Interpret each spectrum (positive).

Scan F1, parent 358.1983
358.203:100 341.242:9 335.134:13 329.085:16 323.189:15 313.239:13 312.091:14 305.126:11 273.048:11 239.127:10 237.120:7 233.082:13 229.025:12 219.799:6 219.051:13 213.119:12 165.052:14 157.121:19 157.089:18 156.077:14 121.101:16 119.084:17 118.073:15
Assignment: [M+Na]+ of C19H29NO4, probably C10:0 N-Acyl Tyrosine, CCCCCCCCCC(=O)NC(Cc1ccc(O)cc1)C(=O)O. Likely class: Carboxylic acids and derivatives. This ion alone may not settle the call. Confidence 0.71. RT 5.1 min.
Peak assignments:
- m/z 121.101 C9H13+
- m/z 157.121 C9H17O2+
- m/z 165.052 C7H10NaO3+
- m/z 233.082 C13H13O4+
- m/z 358.203 C19H29NNaO4+ precursor

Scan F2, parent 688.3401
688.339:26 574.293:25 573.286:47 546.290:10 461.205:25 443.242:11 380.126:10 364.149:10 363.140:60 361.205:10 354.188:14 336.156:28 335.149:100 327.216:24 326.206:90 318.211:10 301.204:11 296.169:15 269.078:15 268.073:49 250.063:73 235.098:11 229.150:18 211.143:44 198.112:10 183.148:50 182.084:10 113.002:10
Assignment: Ion formula probably C36H46N7O7+. Confidence 0.51. RT 5.1 min.
Peak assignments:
- m/z 250.063 C14H8N3O2+
- m/z 268.073 C14H10N3O3+

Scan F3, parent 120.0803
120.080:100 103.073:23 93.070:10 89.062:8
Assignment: Ion formula C8H10N+; adduct and structure open. May be an in-source fragment. RT 5.1 min.

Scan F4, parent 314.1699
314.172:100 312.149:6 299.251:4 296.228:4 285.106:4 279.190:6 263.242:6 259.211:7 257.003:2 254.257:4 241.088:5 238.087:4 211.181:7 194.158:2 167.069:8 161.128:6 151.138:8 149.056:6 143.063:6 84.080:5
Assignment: Ion formula C17H25NNaO3+; adduct and structure open. This ion alone may not settle the call. RT 5.1 min.

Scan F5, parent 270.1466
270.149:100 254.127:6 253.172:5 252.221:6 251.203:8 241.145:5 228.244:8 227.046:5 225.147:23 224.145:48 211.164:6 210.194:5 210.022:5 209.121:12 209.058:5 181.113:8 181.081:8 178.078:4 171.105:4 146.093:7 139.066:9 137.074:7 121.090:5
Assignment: Ion formula probably C17H20NO2+. RT 5.2 min.

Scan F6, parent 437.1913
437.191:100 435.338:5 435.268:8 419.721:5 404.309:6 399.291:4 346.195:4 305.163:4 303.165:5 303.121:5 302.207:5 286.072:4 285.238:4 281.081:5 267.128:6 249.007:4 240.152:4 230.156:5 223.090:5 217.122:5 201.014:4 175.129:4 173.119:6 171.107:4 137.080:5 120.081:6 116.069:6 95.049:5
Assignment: Low-mass fragments fit 116.069 C5H10NO2+. RT 5.3 min.

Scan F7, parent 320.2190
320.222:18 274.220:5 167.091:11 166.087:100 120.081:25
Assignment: [M+H]+ of C19H29NO3, probably Phe-C10:0, CCCCCCCCCC(=O)NC(Cc1ccccc1)C(=O)O. Likely class: Carboxylic acids and derivatives. Confidence 0.75. RT 5.7 min.
Candidates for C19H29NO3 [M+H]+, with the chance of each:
- Phe-C10:0, CCCCCCCCCC(=O)NC(Cc1ccccc1)C(=O)O (0.75)
- something else (0.25)
Peak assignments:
- m/z 120.081 C8H10N+ phenylalanine immonium
- m/z 166.087 C9H12NO2+
- m/z 320.222 C19H30NO3+ precursor

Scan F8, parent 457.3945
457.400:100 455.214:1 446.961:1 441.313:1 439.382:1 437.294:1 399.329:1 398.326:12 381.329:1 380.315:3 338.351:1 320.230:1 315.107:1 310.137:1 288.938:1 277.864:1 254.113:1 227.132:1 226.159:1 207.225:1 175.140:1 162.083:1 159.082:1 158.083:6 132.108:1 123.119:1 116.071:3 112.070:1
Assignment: Tentative formulas, best first: C26H53N2O4+ (score 0.55, explains 42%). The first would be C26H52N2O4 as [M+H]+. If C26H53N2O4+: assigned ions: 398.326 C23H44NO4+, 380.315 C23H42NO3+, 226.159 C16H20N+, 159.082 C11H11O+, 158.083 C7H12NO3+, 116.071 C5H10NO2+. Precursor loses C3H9N to 398.326. RT 5.7 min.

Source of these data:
Source: Staphylococcus aureus
Instrument: maXis
Preparation in this study: Mouse samples and SA113 culture extracts (EtOAc/CHCl3 or MeOH) analysed by LC-MS on a maXis qTOF instrument.
Extract: methanol
Strain: SA113
Dataset: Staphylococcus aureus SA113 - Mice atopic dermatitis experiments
